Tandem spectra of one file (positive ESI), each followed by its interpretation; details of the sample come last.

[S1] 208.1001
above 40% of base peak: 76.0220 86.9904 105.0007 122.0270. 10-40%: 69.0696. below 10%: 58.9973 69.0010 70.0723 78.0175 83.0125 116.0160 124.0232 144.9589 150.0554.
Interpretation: Likely Felinine, CC(C)(CCO)SCC(N)C(=O)O (C8H17NO3S, [M+H]+). Class: Carboxylic acids and derivatives. It comes off at 23 s.
Chance of each structure for C8H17NO3S [M+H]+: 0.72 Felinine, CC(C)(CCO)SCC(N)C(=O)O; 0.04 3-sulfanylpentan-1-ol-cysteine, CCC(CCO)SCC(N)C(=O)O; 0.04 S-(4-hydroxy-3-methylbutan-2-yl)-cysteine, CC(CO)C(C)SCC(N)C(=O)O; 0.20 none of these

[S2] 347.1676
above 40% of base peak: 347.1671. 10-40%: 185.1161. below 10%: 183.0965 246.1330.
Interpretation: Ion formula C14H28NaO8+; adduct and structure open. This scan alone may not settle the call. It comes off at 52 s.

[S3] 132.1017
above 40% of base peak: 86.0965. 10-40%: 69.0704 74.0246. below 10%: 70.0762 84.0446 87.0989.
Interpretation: Precursor loses CH2O2 to 86.0965. [M+H]+ of C6H13NO2; probably Isoleucine, CCC(C)C(N)C(=O)O or a near isomer. It comes off at 22 s.
Chance of each structure for C6H13NO2 [M+H]+: 0.82 Isoleucine, CCC(C)C(N)C(=O)O; 0.18 none of these

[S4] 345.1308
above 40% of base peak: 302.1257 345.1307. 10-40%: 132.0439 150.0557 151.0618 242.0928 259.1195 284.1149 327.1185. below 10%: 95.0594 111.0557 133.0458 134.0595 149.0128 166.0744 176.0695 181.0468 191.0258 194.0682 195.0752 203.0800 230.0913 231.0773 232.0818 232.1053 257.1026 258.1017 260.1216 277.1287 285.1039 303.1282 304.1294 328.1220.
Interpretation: Precursor loses HNCO to 302.1257. Low-mass fragments fit 151.0618 C6H7N4O+, 111.0557 C5H7N2O+. Formula: undetermined. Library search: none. It comes off at 60 s.

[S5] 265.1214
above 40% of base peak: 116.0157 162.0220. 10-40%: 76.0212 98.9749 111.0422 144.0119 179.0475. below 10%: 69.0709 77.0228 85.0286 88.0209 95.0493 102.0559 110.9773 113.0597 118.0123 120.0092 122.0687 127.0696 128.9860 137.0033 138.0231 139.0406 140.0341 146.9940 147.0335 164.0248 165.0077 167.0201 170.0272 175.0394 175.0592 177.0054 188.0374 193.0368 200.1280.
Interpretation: Best ion formula, uncertain: C10H21N2O4S+. It comes off at 28 s.
Chance of each structure for C10H20N2O4S [M+H]+: 0.15 3-methylbutanol-cysteinylglycinezwitterion, CC(C)(CCO)SCC(N)C(=O)NCC(=O)O; 0.85 none of these

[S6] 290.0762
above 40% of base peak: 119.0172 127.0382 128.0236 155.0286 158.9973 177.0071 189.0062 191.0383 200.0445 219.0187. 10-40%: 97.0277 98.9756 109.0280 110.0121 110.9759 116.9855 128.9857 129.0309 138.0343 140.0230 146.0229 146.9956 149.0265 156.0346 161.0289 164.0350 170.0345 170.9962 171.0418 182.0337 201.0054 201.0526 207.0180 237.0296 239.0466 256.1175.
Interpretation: Reads as calcium adduct ion (CaC6H20NO9+). It comes off at 26 s.

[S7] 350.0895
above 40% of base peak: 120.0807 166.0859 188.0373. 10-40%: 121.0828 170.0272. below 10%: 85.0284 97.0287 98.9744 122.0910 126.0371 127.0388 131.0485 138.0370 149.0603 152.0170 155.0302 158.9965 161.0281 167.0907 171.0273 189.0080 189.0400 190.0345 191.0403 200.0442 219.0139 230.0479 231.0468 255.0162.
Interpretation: Precursor loses C6H10O5 to 188.0373, C6H12O6 to 170.0272. Best ion formula, uncertain: C13H20NO8S+. This scan alone may not settle the call. It comes off at 30 s.

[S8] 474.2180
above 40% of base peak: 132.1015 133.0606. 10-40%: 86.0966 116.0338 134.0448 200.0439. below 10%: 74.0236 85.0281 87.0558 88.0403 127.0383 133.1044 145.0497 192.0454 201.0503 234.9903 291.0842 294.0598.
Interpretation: Low-mass fragments fit 145.0497 C6H9O4+, 132.1015 C6H14NO2+, 116.0338 C4H6NO3+, 86.0966 C5H12N+. Possible markers: 86.0966 (leucine or isoleucine immonium). Formula: undetermined. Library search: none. It comes off at 24 s.

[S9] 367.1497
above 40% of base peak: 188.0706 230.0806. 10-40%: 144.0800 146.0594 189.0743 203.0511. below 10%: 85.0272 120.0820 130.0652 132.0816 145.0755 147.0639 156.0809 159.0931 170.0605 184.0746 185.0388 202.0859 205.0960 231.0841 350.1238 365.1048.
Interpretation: Tentatively 1-beta-D-Glucopyranosyl-L-tryptophan, NC(Cc1cn(C2OC(CO)C(O)C(O)C2O)c2ccccc12)C(=O)O or a related isomer (C17H22N2O7, [M+H]+). It comes off at 34 s.
Chance of each structure for C17H22N2O7 [M+H]+: 0.29 Tryptophan 2-C-mannoside, NC(Cc1c(C2OC(CO)C(O)C(O)C2O)[nH]c2ccccc12)C(=O)O; 0.09 1-beta-D-Glucopyranosyl-L-tryptophan, NC(Cc1cn(C2OC(CO)C(O)C(O)C2O)c2ccccc12)C(=O)O; 0.04 NC(Cc1c[nH]c2ccccc12)C(=O)OC1C(O)OC(CO)C(O)C1O; 0.58 none of these

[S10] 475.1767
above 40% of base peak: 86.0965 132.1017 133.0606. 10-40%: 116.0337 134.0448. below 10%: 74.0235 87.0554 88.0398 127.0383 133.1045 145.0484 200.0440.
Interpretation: Low-mass fragments fit 132.1017 C6H14NO2+, 87.0554 C3H7N2O+, 86.0965 C5H12N+. Possible markers: 86.0965 (leucine or isoleucine immonium). Formula: undetermined. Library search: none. It comes off at 21 s.

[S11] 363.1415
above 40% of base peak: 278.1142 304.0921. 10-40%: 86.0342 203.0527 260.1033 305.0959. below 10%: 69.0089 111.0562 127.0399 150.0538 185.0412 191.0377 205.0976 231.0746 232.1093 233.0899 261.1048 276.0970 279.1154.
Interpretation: Formula: undetermined. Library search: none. It comes off at 40 s.

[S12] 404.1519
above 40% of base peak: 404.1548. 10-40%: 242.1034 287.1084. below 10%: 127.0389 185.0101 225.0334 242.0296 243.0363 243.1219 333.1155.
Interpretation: Best ion formula, uncertain: C15H27NNaO10+. This scan alone may not settle the call. It comes off at 45 s.

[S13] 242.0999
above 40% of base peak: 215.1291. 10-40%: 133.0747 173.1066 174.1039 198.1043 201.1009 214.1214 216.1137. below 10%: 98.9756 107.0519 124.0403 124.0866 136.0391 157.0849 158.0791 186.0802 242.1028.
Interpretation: Ion formula C9H17NNaO5+; adduct and structure open. This ion alone may not settle the call. Some main peaks are unassigned, so the spectrum may be mixed. It comes off at 40 s.

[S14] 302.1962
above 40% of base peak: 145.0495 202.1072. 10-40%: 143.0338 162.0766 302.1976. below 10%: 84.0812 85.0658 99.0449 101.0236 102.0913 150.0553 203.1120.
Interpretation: Likely CC1(C)CC(O)CC(C)(C)N1CCOC(=O)CCC(=O)O (C15H27NO5, [M+H]+). It comes off at 35 s.
Chance of each structure for C15H27NO5 [M+H]+: 0.72 CC1(C)CC(O)CC(C)(C)N1CCOC(=O)CCC(=O)O; 0.28 none of these

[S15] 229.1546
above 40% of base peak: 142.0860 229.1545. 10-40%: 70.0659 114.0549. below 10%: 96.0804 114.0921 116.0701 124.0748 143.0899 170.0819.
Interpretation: Tentatively Tmap, CC(C(=O)N1CCCC1C(=O)[O-])[N+](C)(C)C (C11H21N2O3, [M]+). It comes off at 24 s.
Chance of each structure: 0.69 Tmap, CC(C(=O)N1CCCC1C(=O)[O-])[N+](C)(C)C as [M]+; 0.03 C[N+](C)(C)CCC(=O)N1CCCC1C(=O)O as [M]+ (in silico); 0.28 none of these

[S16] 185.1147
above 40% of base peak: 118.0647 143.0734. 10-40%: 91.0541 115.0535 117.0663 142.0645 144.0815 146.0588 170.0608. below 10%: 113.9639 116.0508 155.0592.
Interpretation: Formula: undetermined. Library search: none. It comes off at 56 s.

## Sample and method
Sample origin: Malus domestica
MS platform: maXis
Preparation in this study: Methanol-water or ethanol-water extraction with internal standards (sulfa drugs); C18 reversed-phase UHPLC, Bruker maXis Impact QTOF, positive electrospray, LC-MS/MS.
Run details: strain: Granny; material: apple cider
